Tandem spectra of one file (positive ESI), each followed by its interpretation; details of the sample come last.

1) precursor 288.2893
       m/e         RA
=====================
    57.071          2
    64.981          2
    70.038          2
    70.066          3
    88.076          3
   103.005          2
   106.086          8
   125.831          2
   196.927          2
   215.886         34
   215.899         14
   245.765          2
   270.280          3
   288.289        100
Ion formula probably C17H38NO2+. Observed at 15.6 min.

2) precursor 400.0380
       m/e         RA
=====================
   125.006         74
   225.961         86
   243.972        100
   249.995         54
Likely inorganic or metal-containing ion. A better scan would help confirm this. Observed at 15.6 min.

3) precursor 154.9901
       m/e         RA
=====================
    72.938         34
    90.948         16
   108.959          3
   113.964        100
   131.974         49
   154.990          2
Likely inorganic or metal-containing ion. Observed at 15.7 min.

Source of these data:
Source given for the study: environmental samples
Method: laboratory 8
Extract: PPL solid-phase extraction
Material: algae extract 15% in marine DOM
Project: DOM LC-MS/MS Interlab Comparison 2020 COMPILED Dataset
